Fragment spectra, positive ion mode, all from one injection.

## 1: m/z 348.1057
Large (>25%) | 333.0843	348.1074 [C17H18NO7+ precursor]
Medium (5-25%) | 97.0984	173.0981	181.0525	219.0825	236.0882 [C12H14NO4+]	251.0898 [C13H15O5+]	272.0555	275.0399	276.0494 [C13H10NO6+]	284.0914 [C16H14NO4+]	285.0122	288.1327	290.0620 [C14H12NO6+]	300.0193	300.0483 [C15H10NO6+]	303.0384	304.0825	315.0687	318.0612	334.0939
Identity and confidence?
Best ion formula, uncertain: C17H18NO7+. Likely class: Quinolines and derivatives. (p = 0.59). Elutes at 4.3 min.
Chance of each structure for C17H17NO7 [M+H]+: 1,6-dihydroxy-2,3,4,5-tetramethoxy-10H-acridin-9-one, COc1c(OC)c(O)c2c(=O)c3ccc(O)c(OC)c3[nH]c2c1OC, p=21%; COc1c(O)c(O)c2c(=O)c3ccc(O)c(OC)c3n(C)c2c1OC (in silico), p=3%; COc1c(OC)c(O)c2c(c1O)c(=O)c1ccc(O)c(OC)c1n2C (in silico), p=3%; not listed, p=73%

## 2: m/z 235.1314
Large (>25%) | 157.0995 [C12H13+]	179.0694 [C10H11O3+]	188.0845	217.1215 [C14H17O2+]	235.1329 [C14H19O3+ precursor]
Medium (5-25%) | 129.0630	142.0695	143.0474	143.0812	147.0407	155.0457	161.0545	162.0661	169.0622 [C12H9O+]	170.0708	174.1030	175.0727 [C11H11O2+]	185.0982	189.0893 [C12H13O2+]	201.1616	202.0981	219.1712
Best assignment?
Best ion formula, uncertain: C14H19O3+. (p = 0.68). Elutes at 4.4 min.
Chance of each structure for C14H18O3 [M+H]+: Stiripentol, CC(C)(C)C(O)C=Cc1ccc2c(c1)OCO2, p=26%; not listed, p=74%

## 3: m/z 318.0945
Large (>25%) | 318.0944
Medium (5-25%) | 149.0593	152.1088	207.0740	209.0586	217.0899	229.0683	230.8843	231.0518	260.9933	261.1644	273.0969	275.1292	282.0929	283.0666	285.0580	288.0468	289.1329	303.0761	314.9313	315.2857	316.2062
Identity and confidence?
Best ion formula, uncertain: C16H16NO6+. A better scan would help confirm this. Elutes at 4.6 min.

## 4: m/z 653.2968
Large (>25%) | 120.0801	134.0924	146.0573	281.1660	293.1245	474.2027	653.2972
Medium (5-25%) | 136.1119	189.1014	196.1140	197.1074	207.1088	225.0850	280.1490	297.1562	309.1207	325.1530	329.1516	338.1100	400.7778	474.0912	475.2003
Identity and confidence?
Low-mass fragments fit 136.1119 C9H14N+, 120.0801 C8H10N+. Elutes at 5.1 min.

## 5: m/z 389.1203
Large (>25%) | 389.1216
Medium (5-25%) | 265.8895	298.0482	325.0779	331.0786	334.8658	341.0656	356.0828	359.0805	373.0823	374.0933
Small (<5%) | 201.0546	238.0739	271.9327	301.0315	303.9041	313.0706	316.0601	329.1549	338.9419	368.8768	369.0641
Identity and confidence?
Ion formula C20H21O8+; adduct and structure open. A better scan would help confirm this. Elutes at 5.9 min.

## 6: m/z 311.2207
Large (>25%) | 293.2086 [C18H29O3+]	294.2189
Medium (5-25%) | 96.0866	105.0451	117.0680 [C9H9+]	191.0783	203.1872	220.8908	220.9809	242.9012	243.8958	262.9178	264.9074	273.8751	275.1989 [C18H27O2+]	287.9296	291.1940	294.9653	295.2242	308.9087	309.1306	309.6706
What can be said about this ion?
Best ion formula, uncertain: C18H31O4+. (p = 0.65). Elutes at 6.9 min.
Chance of each structure for C18H30O4 [M+H]+: Plymuthipyranone B, CCCCCCCCCC1CC(=O)C(=C(O)CCC)C(=O)O1, p=15%; 5-hydroxy-2-(1-hydroxydodecylidene)cyclohexane-1,3-dione, CCCCCCCCCCCC(O)=C1C(=O)CC(O)CC1=O, p=8%; 3-(1-hydroxydecylidene)-6-propyloxane-2,4-dione, CCCCCCCCCC(O)=C1C(=O)CC(CCC)OC1=O, p=3%; not listed, p=74%

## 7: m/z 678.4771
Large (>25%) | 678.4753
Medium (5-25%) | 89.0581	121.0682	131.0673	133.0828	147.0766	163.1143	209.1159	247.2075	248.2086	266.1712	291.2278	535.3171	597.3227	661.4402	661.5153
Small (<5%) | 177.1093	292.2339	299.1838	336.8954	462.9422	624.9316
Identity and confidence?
Ion formula C35H68NO11+; adduct and structure open. A better scan would help confirm this. Elutes at 8.1 min.

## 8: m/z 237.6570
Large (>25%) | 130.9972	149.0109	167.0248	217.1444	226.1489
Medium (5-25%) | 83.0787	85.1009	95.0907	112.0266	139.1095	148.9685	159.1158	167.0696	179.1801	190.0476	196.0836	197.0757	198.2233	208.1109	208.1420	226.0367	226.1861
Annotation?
No confident match or formula. Elutes at 10.4 min.

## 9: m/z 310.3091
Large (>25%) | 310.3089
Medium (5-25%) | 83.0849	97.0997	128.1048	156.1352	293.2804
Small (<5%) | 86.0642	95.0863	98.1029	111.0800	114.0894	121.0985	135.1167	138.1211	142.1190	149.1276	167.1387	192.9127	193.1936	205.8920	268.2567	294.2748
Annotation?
Tentatively the lipid FA 20:1 amide (C20H39NO, [M+H]+). Elutes at 10.4 min.

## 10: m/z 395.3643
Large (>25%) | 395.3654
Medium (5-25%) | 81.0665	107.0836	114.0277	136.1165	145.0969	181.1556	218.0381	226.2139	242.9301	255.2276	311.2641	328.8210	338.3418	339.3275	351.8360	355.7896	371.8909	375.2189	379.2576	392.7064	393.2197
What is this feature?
Best ion formula, uncertain: C29H47+. A better scan would help confirm this. Elutes at 11.3 min.

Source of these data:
Sample origin: Citrus sinensis
Instrument: maXis 4G
Preparation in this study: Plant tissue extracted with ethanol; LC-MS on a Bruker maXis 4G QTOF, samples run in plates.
Hlb disease rating: 2
Material: Roots
Genotype: rootstock: Sour Orange
Strain: Parson Brown
Health: Unclassified
Title: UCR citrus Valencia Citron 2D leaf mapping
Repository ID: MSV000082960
